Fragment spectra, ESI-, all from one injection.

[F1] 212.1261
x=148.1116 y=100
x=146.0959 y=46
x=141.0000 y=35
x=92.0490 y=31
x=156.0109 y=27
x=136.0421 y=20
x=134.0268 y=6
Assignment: Unassigned. The spectrum may be mixed. tR 470 s. Collision energy 30.

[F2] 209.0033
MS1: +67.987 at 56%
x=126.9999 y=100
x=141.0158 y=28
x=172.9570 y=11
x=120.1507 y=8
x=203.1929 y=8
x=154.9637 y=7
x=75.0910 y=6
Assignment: Reads as salt cluster ion (C5H7O6Na2-). This scan alone may not settle the call. Estimated probability 0.94. tR 470 s. Collision energy 30.

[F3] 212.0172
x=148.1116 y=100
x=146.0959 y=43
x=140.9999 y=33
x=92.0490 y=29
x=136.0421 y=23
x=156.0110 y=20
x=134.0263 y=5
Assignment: Unknown. The spectrum may be mixed. tR 470 s. Collision energy 30.

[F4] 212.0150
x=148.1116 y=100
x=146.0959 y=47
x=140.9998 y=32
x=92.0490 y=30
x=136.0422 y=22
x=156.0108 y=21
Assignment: No annotation. The spectrum may be mixed. tR 470 s. Collision energy 30.

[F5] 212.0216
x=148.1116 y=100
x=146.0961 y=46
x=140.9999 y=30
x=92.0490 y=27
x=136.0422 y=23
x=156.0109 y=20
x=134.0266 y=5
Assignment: Unknown. The spectrum may be mixed. tR 471 s. Collision energy 30.

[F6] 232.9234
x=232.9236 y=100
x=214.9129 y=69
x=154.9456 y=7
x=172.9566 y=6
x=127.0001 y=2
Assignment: Likely inorganic or metal-containing ion. Estimated probability 0.80. tR 471 s. Collision energy 30.

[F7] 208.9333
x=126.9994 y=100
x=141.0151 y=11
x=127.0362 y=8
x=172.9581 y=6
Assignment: Reads as magnesium adduct ion (MgC3H2O7Cl-). Estimated probability 0.50. tR 471 s. Collision energy 30.

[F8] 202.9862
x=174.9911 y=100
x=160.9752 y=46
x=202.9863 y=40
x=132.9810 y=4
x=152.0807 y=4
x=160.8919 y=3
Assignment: Formula candidates: C6H4ClN2O4- (75% of fragment height). tR 471 s. Collision energy 30.

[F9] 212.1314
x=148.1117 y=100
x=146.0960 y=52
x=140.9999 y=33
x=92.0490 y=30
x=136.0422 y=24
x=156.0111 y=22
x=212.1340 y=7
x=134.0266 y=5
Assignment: No annotation. The spectrum may be mixed. tR 472 s. Collision energy 30.

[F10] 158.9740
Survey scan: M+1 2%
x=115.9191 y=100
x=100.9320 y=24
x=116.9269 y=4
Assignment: Likely inorganic or metal-containing ion. Estimated probability 0.80. tR 472 s. Collision energy 30.

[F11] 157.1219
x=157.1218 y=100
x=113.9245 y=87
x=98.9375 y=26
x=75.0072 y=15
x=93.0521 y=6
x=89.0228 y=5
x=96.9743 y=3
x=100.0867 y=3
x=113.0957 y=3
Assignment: No confident match or formula. tR 472 s. Collision energy 30.

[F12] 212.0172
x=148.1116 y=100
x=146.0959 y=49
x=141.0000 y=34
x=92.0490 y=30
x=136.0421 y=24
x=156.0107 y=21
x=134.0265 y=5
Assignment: Not annotated. The spectrum may be mixed. tR 472 s. Collision energy 30.

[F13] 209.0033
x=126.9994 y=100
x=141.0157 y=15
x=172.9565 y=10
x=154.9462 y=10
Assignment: Reads as salt cluster ion (C5H7O6Na2-). This scan alone may not settle the call. Estimated probability 0.94. The spectrum may be mixed. tR 473 s. Collision energy 30.

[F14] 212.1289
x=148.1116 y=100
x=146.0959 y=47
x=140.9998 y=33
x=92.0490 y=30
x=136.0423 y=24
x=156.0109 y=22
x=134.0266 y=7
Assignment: Neutral losses: CH2O2 + H2O to 148.1116. The spectrum may be mixed. tR 473 s. Collision energy 30.

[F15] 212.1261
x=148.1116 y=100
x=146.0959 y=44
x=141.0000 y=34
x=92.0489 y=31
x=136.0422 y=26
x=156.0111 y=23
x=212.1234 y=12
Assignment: Not annotated. The spectrum may be mixed. tR 473 s. Collision energy 30.

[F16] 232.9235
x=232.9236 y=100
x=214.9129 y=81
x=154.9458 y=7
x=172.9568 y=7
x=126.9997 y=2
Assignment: Likely inorganic or metal-containing ion. Estimated probability 0.80. tR 473 s. Collision energy 30.

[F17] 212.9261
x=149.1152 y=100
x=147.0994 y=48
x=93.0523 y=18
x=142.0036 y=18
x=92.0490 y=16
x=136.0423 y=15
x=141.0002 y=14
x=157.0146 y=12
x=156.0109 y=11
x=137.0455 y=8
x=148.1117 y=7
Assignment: Unknown. The spectrum may be mixed. tR 474 s. Collision energy 30.

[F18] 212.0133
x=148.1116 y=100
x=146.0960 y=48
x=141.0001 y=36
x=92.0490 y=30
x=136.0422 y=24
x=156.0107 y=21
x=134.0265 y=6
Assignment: Unassigned. The spectrum may be mixed. tR 474 s. Collision energy 30.

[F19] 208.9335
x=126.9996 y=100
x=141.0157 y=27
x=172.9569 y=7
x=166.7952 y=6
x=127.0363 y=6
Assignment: Reads as magnesium adduct ion (MgC3H2O7Cl-). Estimated probability 0.50. tR 474 s. Collision energy 30.

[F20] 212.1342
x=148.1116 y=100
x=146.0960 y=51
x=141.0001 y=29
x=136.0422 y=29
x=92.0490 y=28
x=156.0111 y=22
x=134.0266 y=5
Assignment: Unassigned. The spectrum may be mixed. tR 474 s. Collision energy 30.

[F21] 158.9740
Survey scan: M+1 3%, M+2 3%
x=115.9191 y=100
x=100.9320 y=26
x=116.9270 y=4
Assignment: Likely inorganic or metal-containing ion. Estimated probability 0.80. tR 475 s. Collision energy 30.

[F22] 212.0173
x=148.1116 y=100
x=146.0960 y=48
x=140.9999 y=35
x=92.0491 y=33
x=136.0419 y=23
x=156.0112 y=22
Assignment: Unassigned. The spectrum may be mixed. tR 475 s. Collision energy 30.

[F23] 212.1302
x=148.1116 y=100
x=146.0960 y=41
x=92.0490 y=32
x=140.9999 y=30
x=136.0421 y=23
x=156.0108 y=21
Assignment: Neutral losses: CH2O2 + H2O to 148.1116. Formula candidates: C11H18NO3- (60% of fragment height). Top candidate: [M-H]- of C11H19NO3. If C11H18NO3-: peaks explained: 148.1116 C10H14N-, 146.0960 C10H12N-, 92.0490 C6H6N-. The spectrum may be mixed. tR 475 s. Collision energy 30.

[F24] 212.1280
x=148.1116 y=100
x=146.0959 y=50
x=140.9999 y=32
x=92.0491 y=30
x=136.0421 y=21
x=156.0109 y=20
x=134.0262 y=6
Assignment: Not annotated. The spectrum may be mixed. tR 476 s. Collision energy 30.

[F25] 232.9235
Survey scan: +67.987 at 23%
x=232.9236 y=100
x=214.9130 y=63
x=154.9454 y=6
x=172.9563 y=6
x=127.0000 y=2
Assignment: Likely inorganic or metal-containing ion. Estimated probability 0.80. tR 476 s. Collision energy 30.

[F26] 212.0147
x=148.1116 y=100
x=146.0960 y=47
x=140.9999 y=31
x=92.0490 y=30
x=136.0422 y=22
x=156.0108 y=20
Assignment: No confident match or formula. The spectrum may be mixed. tR 476 s. Collision energy 30.

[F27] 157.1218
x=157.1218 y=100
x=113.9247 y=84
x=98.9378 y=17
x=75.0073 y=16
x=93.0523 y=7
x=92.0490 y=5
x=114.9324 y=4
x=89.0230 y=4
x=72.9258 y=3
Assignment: Unknown. tR 477 s. Collision energy 30.

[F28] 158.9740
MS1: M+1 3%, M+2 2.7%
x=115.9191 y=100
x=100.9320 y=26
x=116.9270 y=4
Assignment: Likely inorganic or metal-containing ion. Estimated probability 0.80. tR 477 s. Collision energy 30.

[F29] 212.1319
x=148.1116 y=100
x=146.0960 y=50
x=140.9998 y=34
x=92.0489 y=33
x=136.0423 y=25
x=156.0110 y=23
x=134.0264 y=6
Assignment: No confident match or formula. The spectrum may be mixed. tR 478 s. Collision energy 30.

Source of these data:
Sample origin: Homo sapiens
Acquired on: Thermo Q Exactive Plus Orbitrap
Sample: method: CSH, negative mode; material: jejunum lumen supernatant; time: time point 1; factor: Time point 1
Data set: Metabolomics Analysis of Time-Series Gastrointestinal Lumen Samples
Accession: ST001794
